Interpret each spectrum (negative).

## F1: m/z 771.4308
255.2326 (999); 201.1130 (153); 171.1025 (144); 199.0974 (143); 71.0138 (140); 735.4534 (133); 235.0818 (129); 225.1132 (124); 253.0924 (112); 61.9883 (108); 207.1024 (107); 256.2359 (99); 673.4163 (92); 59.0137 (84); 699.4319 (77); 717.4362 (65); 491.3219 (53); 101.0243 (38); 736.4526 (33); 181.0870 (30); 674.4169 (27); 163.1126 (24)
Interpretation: Low-mass fragments fit 171.1025 C9H15O3-, 71.0138 C3H3O2-, 59.0137 C2H3O2-. Collision energy 27.5.

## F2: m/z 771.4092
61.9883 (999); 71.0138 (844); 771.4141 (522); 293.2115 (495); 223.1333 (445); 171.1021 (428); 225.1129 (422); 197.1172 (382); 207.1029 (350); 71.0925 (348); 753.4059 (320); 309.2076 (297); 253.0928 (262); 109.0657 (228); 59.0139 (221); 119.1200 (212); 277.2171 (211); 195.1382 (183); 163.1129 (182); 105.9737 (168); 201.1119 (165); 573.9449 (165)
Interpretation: Low-mass fragments fit 163.1129 C11H15O-, 109.0657 C7H9O-, 71.0138 C3H3O2-, 59.0139 C2H3O2-. Collision energy 27.5.

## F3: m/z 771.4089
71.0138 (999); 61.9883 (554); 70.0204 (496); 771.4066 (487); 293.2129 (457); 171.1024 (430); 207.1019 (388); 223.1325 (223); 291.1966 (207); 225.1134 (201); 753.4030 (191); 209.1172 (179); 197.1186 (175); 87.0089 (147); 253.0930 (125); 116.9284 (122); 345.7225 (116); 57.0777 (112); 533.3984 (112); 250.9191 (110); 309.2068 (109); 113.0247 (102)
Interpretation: Low-mass fragments fit 113.0247 C5H5O3-, 87.0089 C3H3O3-, 71.0138 C3H3O2-. Collision energy 27.5.

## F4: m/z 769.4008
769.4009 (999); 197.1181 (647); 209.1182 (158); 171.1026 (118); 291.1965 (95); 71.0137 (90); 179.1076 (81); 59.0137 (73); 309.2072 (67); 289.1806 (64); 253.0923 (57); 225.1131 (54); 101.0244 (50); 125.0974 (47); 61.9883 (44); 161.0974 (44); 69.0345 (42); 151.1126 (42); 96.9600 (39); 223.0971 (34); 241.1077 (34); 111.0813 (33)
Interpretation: Low-mass fragments fit 171.1026 C9H15O3-, 125.0974 C8H13O-, 101.0244 C4H5O3-, 71.0137 C3H3O2-, 59.0137 C2H3O2-. Collision energy 27.5.

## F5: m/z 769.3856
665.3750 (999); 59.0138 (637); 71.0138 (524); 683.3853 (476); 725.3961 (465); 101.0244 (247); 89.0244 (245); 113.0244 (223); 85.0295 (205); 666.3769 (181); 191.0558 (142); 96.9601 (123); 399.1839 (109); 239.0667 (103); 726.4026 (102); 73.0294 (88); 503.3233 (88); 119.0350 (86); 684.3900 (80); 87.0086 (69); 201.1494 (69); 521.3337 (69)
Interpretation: C35H61O18-; most likely C35H62O18 as [M-H]-. No structure assigned. (p = 0.88). Collision energy 27.5.

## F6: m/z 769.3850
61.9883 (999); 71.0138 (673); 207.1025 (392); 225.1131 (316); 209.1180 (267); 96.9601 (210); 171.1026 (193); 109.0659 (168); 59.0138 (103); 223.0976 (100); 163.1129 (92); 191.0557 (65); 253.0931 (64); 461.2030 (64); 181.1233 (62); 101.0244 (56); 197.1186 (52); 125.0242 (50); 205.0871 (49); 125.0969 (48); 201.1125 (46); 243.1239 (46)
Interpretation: Low-mass fragments fit 171.1026 C9H15O3-, 163.1129 C11H15O-, 109.0659 C7H9O-, 71.0138 C3H3O2-, 59.0138 C2H3O2-. Collision energy 27.5.

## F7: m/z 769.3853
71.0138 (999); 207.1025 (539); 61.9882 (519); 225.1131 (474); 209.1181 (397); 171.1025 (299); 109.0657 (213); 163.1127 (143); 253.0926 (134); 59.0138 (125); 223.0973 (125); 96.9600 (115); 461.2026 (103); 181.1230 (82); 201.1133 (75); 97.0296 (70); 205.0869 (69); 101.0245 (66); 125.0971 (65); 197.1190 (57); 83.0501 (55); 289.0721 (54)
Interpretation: Low-mass fragments fit 171.1025 C9H15O3-, 163.1127 C11H15O-, 109.0657 C7H9O-, 71.0138 C3H3O2-, 59.0138 C2H3O2-. Collision energy 27.5.

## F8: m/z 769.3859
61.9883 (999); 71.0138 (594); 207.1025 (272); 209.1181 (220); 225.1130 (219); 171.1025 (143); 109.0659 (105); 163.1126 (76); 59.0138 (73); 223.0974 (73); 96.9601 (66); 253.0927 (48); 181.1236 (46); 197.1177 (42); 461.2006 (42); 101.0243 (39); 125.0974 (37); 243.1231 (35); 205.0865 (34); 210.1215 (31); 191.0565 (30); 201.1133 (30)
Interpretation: Low-mass fragments fit 109.0659 C7H9O-, 71.0138 C3H3O2-, 59.0138 C2H3O2-. Collision energy 27.5.

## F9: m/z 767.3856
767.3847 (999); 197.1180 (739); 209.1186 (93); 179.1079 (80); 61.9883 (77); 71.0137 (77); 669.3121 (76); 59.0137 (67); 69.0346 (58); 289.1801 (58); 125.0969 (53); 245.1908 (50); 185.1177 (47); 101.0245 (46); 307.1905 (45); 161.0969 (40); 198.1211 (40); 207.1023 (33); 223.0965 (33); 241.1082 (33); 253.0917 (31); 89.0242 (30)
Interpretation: Low-mass fragments fit 125.0969 C8H13O-, 101.0245 C4H5O3-, 71.0137 C3H3O2-, 69.0346 C4H5O-, 59.0137 C2H3O2-. Collision energy 27.5.

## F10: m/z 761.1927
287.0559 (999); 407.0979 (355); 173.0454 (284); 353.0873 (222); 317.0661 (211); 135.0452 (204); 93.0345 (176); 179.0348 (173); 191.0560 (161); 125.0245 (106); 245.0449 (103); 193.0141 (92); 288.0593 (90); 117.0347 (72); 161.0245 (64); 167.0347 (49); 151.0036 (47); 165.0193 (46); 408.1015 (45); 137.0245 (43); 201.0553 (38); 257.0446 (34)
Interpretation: Ion formula probably C35H37O19-. (p = 0.67). Collision energy 27.5.

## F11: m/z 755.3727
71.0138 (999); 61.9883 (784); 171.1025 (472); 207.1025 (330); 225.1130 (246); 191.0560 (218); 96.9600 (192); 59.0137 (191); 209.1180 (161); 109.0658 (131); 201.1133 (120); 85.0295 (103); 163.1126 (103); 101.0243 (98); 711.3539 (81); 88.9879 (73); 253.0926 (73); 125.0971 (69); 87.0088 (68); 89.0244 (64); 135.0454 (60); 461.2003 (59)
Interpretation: Low-mass fragments fit 109.0658 C7H9O-, 101.0243 C4H5O3-, 85.0295 C4H5O2-, 71.0138 C3H3O2-, 59.0137 C2H3O2-. Collision energy 27.5.

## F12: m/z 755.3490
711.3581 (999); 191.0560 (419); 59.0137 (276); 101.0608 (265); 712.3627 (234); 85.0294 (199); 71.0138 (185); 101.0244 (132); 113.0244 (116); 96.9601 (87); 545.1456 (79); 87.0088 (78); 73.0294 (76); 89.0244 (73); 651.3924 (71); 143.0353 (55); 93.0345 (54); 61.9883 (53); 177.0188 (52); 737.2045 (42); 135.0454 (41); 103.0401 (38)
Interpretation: C37H55O16-; most likely C37H56O16 as [M-H]-. No structure assigned. (p = 0.98). Collision energy 27.5.

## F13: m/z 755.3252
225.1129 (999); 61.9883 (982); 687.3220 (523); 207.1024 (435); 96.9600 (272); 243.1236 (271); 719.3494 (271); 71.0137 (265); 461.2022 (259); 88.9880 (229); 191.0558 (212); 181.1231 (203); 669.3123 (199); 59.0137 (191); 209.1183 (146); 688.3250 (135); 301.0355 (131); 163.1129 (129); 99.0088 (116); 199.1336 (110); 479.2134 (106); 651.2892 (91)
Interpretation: Losses from the precursor: HCl to 719.3494. Low-mass fragments fit 163.1129 C11H15O-, 99.0088 C4H3O3-, 71.0137 C3H3O2-, 59.0137 C2H3O2-. Collision energy 27.5.

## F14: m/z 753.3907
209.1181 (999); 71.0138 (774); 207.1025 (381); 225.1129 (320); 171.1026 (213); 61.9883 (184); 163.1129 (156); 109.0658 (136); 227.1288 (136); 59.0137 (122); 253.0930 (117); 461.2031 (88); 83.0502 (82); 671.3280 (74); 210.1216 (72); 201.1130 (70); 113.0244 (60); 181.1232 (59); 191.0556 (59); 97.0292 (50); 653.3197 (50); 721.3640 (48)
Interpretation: Low-mass fragments fit 171.1026 C9H15O3-, 163.1129 C11H15O-, 109.0658 C7H9O-, 71.0138 C3H3O2-, 59.0137 C2H3O2-. Collision energy 27.5.

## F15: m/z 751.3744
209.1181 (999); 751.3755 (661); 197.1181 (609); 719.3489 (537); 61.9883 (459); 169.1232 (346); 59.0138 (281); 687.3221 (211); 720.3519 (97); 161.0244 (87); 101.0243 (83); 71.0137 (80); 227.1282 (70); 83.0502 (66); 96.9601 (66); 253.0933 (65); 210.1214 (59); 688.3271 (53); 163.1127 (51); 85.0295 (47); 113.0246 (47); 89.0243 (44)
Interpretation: Ion formula probably C35H59O17-. (p = 0.77). Collision energy 27.5.

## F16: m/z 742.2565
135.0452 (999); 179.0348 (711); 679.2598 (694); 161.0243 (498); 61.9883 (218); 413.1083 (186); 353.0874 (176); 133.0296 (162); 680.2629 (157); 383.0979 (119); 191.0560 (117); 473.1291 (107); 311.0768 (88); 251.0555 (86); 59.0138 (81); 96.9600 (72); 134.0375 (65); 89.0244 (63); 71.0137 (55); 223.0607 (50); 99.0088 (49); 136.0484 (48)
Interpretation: Ion formula probably C33H44NO18-. (p = 0.63). Collision energy 27.5.

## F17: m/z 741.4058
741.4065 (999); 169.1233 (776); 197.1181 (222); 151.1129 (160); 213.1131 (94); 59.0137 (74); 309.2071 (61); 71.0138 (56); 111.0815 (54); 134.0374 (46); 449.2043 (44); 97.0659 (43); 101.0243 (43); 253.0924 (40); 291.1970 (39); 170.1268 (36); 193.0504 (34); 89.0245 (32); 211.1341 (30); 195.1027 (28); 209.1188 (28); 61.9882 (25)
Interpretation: C38H61O14-; most likely C38H62O14 as [M-H]-. No structure assigned. (p = 0.75). Collision energy 27.5.

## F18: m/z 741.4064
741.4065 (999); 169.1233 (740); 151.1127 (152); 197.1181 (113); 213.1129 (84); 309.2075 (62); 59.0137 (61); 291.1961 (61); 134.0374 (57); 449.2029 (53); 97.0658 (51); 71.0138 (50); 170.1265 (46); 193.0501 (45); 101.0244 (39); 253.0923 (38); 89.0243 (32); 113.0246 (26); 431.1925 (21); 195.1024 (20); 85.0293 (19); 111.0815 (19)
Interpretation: C38H61O14-; most likely C38H62O14 as [M-H]-. No structure assigned. (p = 0.75). Collision energy 27.5.

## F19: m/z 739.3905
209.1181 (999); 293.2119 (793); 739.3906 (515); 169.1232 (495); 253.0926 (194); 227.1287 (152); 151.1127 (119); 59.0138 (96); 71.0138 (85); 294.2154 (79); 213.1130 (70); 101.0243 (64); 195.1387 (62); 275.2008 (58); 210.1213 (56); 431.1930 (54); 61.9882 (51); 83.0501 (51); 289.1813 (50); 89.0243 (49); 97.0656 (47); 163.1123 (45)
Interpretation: Low-mass fragments fit 151.1127 C10H15O-, 101.0243 C4H5O3-, 83.0501 C5H7O-, 71.0138 C3H3O2-, 59.0138 C2H3O2-. Collision energy 27.5.

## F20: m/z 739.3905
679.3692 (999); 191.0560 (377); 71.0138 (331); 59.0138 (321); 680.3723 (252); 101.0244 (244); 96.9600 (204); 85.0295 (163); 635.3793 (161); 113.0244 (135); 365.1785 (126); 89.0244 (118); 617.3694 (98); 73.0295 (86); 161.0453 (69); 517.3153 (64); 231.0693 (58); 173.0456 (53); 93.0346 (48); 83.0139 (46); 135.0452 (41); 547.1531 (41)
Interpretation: Losses from the precursor: C2H4O2 to 679.3692. Low-mass fragments fit 113.0244 C5H5O3-, 101.0244 C4H5O3-, 85.0295 C4H5O2-, 71.0138 C3H3O2-, 59.0138 C2H3O2-. Collision energy 27.5.

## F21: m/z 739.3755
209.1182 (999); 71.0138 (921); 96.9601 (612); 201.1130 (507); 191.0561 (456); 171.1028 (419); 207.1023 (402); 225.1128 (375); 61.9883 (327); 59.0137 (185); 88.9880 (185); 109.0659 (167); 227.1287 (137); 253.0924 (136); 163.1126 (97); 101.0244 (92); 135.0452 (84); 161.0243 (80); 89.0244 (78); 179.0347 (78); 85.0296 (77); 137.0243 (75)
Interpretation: Low-mass fragments fit 171.1028 C9H15O3-, 109.0659 C7H9O-, 101.0244 C4H5O3-, 71.0138 C3H3O2-, 59.0137 C2H3O2-. Collision energy 27.5.

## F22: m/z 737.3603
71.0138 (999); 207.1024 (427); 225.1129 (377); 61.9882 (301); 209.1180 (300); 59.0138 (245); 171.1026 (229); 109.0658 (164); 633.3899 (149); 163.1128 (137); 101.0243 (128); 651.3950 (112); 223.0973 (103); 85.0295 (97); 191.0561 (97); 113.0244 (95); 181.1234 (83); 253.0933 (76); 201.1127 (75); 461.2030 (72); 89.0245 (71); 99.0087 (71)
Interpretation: Low-mass fragments fit 171.1026 C9H15O3-, 163.1128 C11H15O-, 109.0658 C7H9O-, 71.0138 C3H3O2-, 59.0138 C2H3O2-. Collision energy 27.5.

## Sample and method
Source given for the study: Coffea arabica
Instrument: Q Exactive
Dataset: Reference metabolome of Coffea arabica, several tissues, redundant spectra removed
